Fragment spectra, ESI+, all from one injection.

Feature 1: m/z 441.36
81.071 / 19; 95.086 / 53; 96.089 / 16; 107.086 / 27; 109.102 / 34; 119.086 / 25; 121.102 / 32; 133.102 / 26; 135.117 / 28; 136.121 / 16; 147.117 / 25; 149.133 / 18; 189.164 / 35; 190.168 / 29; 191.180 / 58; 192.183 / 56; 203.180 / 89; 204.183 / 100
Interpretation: Low-mass fragments fit 149.133 C11H17+, 119.086 C9H11+, 109.102 C8H13+, 107.086 C8H11+, 95.086 C7H11+, 81.071 C6H9+. No formula scored well. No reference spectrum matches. It comes off at 7.8 min.

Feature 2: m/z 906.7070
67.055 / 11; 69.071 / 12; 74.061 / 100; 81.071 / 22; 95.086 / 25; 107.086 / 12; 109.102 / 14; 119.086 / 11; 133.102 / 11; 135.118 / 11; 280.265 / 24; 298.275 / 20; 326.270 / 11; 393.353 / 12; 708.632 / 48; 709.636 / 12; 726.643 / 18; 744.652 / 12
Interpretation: Low-mass fragments fit 119.086 C9H11+, 109.102 C8H13+, 107.086 C8H11+, 95.086 C7H11+, 81.071 C6H9+, 74.061 C3H8NO+, 69.071 C5H9+, 67.055 C5H7+. No formula scored well. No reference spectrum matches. It comes off at 7.9 min.

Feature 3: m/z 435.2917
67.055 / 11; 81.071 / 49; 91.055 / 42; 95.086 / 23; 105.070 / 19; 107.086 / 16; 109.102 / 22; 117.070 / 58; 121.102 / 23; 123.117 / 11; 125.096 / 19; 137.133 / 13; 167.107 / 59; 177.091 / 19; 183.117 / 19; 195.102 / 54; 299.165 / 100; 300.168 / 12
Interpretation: Low-mass fragments fit 137.133 C10H17+, 125.096 C8H13O+, 117.070 C9H9+, 109.102 C8H13+, 107.086 C8H11+, 105.070 C8H9+, 95.086 C7H11+, 91.055 C7H7+, 81.071 C6H9+, 67.055 C5H7+. Often a marker: 91.055 (benzyl or tropylium); isomers are possible. No formula scored well. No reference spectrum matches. It comes off at 8.0 min.

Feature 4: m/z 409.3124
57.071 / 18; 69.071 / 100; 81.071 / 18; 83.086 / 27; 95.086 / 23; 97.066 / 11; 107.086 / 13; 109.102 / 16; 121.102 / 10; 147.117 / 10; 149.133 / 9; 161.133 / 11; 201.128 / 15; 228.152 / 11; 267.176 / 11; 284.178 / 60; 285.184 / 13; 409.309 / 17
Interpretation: Low-mass fragments fit 161.133 C12H17+, 149.133 C11H17+, 109.102 C8H13+, 107.086 C8H11+, 97.066 C6H9O+, 95.086 C7H11+, 83.086 C6H11+, 81.071 C6H9+, 69.071 C5H9+. No formula scored well. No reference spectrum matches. It comes off at 7.7 min.

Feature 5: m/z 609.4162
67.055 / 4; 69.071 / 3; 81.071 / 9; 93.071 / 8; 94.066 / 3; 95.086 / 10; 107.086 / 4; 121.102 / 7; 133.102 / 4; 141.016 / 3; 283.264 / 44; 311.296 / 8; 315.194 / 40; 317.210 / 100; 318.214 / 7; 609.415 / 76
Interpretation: Low-mass fragments fit 95.086 C7H11+, 93.071 C7H9+, 81.071 C6H9+. No formula scored well. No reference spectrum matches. It comes off at 7.9 min.

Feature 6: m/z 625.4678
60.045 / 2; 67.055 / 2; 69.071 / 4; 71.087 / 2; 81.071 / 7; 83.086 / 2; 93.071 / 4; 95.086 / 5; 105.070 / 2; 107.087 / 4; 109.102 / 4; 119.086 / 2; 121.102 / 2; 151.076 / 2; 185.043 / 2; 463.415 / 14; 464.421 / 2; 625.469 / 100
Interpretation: Low-mass fragments fit 151.076 C9H11O2+, 119.086 C9H11+, 109.102 C8H13+, 105.070 C8H9+, 95.086 C7H11+, 83.086 C6H11+, 60.045 C2H6NO+. No formula scored well. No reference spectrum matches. It comes off at 7.9 min.

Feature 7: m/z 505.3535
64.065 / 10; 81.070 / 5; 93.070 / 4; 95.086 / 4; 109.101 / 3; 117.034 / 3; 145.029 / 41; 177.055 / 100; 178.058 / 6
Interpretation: No formula scored well. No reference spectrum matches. It comes off at 8.0 min.

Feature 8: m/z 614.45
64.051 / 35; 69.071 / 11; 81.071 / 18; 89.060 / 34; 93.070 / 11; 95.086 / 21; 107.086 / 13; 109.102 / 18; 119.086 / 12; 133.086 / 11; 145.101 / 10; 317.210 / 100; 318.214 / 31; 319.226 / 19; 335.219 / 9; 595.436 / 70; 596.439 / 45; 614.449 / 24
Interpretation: Low-mass fragments fit 119.086 C9H11+, 109.102 C8H13+, 107.086 C8H11+, 95.086 C7H11+, 93.070 C7H9+, 89.060 C4H9O2+, 81.071 C6H9+, 69.071 C5H9+. Often a marker: 89.060 (polyethylene glycol unit); isomers are possible. No formula scored well. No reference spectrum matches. It comes off at 8.0 min.

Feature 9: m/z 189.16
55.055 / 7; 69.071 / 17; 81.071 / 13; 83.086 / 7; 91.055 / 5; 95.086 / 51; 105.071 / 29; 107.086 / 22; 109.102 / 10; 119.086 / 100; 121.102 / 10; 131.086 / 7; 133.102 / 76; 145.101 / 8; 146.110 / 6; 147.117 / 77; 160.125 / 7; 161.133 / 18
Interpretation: Possibly a dimer of the ion at 95.086. Low-mass fragments fit 109.102 C8H13+, 83.086 C6H11+, 69.071 C5H9+, 55.055 C4H7+. No formula scored well. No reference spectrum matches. It comes off at 7.8 min.

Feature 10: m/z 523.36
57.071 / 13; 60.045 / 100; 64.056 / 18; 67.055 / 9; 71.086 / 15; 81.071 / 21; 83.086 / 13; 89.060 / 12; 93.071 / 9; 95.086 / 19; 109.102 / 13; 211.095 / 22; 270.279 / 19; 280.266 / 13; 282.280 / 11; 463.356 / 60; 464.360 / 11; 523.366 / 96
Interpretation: Low-mass fragments fit 109.102 C8H13+, 95.086 C7H11+, 93.071 C7H9+, 89.060 C4H9O2+, 83.086 C6H11+, 81.071 C6H9+, 71.086 C5H11+, 67.055 C5H7+, 60.045 C2H6NO+, 57.071 C4H9+. No formula scored well. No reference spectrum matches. It comes off at 7.9 min.

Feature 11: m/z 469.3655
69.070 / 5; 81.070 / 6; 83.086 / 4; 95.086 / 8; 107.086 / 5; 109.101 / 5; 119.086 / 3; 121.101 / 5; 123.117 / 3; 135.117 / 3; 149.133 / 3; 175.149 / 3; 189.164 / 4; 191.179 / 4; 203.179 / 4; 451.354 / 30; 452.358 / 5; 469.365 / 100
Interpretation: Low-mass fragments fit 149.133 C11H17+, 119.086 C9H11+, 109.101 C8H13+, 107.086 C8H11+, 95.086 C7H11+, 83.086 C6H11+, 81.070 C6H9+, 69.070 C5H9+. No formula scored well. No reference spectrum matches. It comes off at 7.8 min.

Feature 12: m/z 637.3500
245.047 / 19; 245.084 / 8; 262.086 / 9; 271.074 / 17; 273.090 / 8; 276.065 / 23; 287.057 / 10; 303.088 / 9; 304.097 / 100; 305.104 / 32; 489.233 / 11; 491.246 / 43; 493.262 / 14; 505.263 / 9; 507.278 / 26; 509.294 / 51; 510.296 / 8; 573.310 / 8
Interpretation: No formula scored well. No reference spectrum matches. It comes off at 7.7 min.

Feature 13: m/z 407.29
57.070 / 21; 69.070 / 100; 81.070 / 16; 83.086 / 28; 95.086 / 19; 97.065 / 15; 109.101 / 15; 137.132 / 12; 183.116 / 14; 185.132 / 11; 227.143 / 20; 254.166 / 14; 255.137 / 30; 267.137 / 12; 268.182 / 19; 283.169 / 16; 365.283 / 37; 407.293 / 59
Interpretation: Low-mass fragments fit 137.132 C10H17+, 109.101 C8H13+, 97.065 C6H9O+, 95.086 C7H11+, 83.086 C6H11+, 81.070 C6H9+, 69.070 C5H9+, 57.070 C4H9+. No formula scored well. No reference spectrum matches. It comes off at 7.8 min.

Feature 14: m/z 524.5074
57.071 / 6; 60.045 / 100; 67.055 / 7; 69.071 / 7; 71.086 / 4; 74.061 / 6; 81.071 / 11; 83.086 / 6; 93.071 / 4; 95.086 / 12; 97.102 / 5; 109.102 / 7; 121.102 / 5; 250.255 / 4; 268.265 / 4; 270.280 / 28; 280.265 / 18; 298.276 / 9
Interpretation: Low-mass fragments fit 109.102 C8H13+, 95.086 C7H11+, 83.086 C6H11+, 81.071 C6H9+, 74.061 C3H8NO+, 69.071 C5H9+, 67.055 C5H7+. No formula scored well. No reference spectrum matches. It comes off at 7.8 min.

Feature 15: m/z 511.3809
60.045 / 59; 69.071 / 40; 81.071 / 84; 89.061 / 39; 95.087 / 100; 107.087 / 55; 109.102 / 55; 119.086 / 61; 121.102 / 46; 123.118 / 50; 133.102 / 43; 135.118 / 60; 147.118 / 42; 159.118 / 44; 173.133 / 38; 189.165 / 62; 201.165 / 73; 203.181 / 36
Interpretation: Low-mass fragments fit 173.133 C13H17+, 119.086 C9H11+, 109.102 C8H13+, 107.087 C8H11+, 95.087 C7H11+. No formula scored well. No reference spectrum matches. It comes off at 7.8 min.

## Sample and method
Organism: Euphorbiaceae
Instrument: Q-Exactive Plus
Study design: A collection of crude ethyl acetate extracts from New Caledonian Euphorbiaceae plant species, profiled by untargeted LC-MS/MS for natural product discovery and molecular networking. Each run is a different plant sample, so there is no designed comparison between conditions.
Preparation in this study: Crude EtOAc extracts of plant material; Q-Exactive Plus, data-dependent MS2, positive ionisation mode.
Extract: ethyl acetate
Setting: New Caledonia
Method: Q-Exactive Plus, ddMS2, positive mode
Material: plant crude extract
Dataset: New Caledonian Euphorbiaceae part1
Accession: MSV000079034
